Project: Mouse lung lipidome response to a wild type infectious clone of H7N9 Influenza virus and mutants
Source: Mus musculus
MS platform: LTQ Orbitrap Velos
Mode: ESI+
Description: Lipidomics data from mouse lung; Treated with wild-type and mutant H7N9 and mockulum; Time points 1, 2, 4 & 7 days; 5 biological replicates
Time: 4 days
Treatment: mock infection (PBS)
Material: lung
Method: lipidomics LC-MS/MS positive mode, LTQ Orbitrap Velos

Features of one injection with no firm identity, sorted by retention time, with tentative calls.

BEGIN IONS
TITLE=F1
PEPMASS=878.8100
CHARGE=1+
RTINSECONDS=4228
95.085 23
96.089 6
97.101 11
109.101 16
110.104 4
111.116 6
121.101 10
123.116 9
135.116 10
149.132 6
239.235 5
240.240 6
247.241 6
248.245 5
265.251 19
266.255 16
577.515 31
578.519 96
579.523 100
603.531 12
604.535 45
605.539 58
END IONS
Ion formula C55H108NO6+; adduct and structure open. This scan alone may not settle the call.

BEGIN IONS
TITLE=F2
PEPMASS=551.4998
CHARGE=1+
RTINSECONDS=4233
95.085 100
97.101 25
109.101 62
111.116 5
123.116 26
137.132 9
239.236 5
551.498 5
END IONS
Ion formula C35H67O4+; adduct and structure open. Likely class: Glycerolipids. Estimated probability 1.00.
Assigned peaks: m/z 95.085 C7H11+; m/z 97.101 C7H13+; m/z 109.101 C8H13+; m/z 111.116 C8H15+; m/z 123.116 C9H15+; m/z 137.132 C10H17+; m/z 239.236 C16H31O+; m/z 551.498 precursor

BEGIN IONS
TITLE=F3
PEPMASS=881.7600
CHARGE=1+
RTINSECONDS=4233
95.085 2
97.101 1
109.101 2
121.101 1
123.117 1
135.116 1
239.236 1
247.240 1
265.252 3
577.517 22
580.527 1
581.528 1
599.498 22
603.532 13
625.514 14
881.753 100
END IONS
Low-mass fragments fit 135.116 C10H15+, 109.101 C8H13+, 97.101 C7H13+, 95.085 C7H11+. No confident formula. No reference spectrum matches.

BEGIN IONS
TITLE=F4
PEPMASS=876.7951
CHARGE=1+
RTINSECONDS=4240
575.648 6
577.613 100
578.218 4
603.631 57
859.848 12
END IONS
Ion formula C55H106NO6+; adduct and structure open. Likely class: Glycerolipids. This scan alone may not settle the call. Estimated probability 0.98.
Assigned peaks: m/z 575.648 C41H83+

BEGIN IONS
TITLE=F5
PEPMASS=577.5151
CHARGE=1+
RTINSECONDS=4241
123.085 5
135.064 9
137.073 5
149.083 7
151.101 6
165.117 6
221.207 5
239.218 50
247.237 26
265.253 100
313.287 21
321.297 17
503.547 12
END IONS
Ion formula probably C37H69O4+.

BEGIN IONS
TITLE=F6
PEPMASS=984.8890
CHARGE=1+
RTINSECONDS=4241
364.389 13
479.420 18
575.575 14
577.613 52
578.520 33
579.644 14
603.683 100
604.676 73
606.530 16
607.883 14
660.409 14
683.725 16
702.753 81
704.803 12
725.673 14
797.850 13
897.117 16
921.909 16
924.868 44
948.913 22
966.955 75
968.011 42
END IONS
Ion formula C63H118NO6+; adduct and structure open.

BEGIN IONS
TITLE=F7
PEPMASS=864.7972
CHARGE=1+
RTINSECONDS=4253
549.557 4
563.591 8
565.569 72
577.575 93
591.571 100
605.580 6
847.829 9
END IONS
Ion formula probably C54H106NO6+. Estimated probability 0.79.
Assigned peaks: m/z 549.557 C37H73O2+; m/z 591.571 C39H75O3+

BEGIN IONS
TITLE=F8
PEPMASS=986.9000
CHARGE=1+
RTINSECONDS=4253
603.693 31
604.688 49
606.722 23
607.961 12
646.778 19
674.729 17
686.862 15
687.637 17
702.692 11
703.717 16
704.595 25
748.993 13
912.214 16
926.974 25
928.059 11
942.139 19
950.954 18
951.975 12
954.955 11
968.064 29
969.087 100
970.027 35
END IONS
Ion formula probably C63H118NO6+. The selected precursor is its M+2 isotope peak.
